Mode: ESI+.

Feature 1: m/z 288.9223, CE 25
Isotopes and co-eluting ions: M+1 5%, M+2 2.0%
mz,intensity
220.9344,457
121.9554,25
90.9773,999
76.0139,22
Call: Likely inorganic or metal-containing ion. Confidence 0.65. Retention time: 817 s.

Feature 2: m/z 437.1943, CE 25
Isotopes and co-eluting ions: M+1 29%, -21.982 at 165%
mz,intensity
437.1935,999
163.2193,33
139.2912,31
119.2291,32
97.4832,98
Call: Ion formula probably C24H30NaO6+. Another ion of the same compound would help confirm this. Retention time: 817 s.

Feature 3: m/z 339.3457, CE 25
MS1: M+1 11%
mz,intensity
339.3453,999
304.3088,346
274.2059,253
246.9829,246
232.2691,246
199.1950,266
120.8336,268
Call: Ion formula probably C22H44NO+. What was isolated is the M+1 isotope of that ion. Retention time: 819 s.

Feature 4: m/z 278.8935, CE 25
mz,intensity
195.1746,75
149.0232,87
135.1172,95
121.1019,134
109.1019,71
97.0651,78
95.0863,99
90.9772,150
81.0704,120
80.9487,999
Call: Formula: undetermined. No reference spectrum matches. The spectrum may be mixed. Retention time: 819 s.

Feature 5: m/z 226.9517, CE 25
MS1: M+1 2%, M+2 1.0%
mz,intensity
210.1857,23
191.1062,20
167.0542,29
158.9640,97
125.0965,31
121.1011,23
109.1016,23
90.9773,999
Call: Reads as salt cluster ion (C3HO4F3Na3+). Confidence 0.97. Retention time: 820 s.

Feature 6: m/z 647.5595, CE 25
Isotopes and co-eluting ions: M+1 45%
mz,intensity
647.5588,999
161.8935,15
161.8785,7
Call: Composition C39H76NaO5+; not identified further. This scan alone may not settle the call. Retention time: 822 s.

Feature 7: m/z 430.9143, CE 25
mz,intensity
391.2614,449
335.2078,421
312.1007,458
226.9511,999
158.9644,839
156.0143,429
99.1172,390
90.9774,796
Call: Likely inorganic or metal-containing ion. This scan alone may not settle the call. Confidence 0.78. Retention time: 823 s.

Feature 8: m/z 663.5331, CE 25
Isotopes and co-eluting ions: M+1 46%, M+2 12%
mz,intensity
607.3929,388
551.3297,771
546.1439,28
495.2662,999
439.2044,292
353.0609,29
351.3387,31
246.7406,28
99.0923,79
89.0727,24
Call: Composition C39H76KO5+; not identified further. Another ion of the same compound would help confirm this. Some main peaks are unassigned, so the spectrum may be mixed. Retention time: 823 s.

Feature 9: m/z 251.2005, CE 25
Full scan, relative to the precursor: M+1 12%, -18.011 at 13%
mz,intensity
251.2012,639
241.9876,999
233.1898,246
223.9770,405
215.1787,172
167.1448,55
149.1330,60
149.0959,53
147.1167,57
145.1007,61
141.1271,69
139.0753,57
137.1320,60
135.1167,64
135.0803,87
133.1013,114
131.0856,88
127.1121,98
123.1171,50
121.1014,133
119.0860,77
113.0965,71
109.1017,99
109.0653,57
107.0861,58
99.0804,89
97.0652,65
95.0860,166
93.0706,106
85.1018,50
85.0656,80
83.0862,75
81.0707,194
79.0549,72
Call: Composition C16H27O2+; not identified further. Retention time: 824 s.

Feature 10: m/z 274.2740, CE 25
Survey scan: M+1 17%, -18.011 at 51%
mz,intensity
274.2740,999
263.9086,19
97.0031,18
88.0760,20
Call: Composition C16H36NO2+; not identified further. Retention time: 824 s.

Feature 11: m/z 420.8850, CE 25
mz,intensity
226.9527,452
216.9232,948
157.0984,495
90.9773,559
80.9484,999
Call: Likely inorganic or metal-containing ion. Confidence 0.65. Retention time: 825 s.

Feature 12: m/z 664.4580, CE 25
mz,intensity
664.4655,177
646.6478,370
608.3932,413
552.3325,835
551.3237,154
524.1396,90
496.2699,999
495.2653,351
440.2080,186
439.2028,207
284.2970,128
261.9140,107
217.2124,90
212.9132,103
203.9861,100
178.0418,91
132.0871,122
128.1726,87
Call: Composition C42H64O4P+; not identified further. What was isolated is the M+1 isotope of that ion. The spectrum may be mixed. Retention time: 828 s.

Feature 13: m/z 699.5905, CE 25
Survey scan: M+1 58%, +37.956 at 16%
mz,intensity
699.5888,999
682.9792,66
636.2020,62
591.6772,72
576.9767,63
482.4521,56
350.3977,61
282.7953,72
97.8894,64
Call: Likely inorganic or metal-containing ion. Confidence 0.65. Retention time: 828 s.

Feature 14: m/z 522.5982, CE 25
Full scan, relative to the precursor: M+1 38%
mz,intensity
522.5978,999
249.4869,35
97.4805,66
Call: Ion formula probably C36H76N+. This scan alone may not settle the call. Retention time: 828 s.

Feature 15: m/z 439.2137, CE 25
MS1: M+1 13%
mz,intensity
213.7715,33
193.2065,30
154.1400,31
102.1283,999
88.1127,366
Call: Small ions: 102.1283 C6H16N+, 88.1127 C5H14N+. Formula: undetermined. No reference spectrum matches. Retention time: 830 s.

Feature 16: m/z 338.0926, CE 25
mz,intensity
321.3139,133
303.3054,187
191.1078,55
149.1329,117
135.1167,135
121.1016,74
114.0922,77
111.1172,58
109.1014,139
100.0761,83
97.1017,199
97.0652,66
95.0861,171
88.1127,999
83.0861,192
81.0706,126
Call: Small ions: 121.1016 C9H13+, 114.0922 C6H12NO+, 111.1172 C8H15+, 109.1014 C8H13+, 100.0761 C5H10NO+, 97.1017 C7H13+, 97.0652 C6H9O+, 95.0861 C7H11+, 88.1127 C5H14N+, 83.0861 C6H11+, 81.0706 C6H9+. Formula: undetermined. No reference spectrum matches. The spectrum may be mixed. Retention time: 831 s.

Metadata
Sample origin: Homo sapiens
MS platform: Thermo Q Exactive Orbitrap
Sample metadata: blank injection
Genotype: control shRNA (shNC)
Method: positive ion mode
Material: renal cancer cells
Medium: DMEM with 10% fetal bovine serum
Extract: methanol-chloroform lipid extraction
Strain: RCC4
Data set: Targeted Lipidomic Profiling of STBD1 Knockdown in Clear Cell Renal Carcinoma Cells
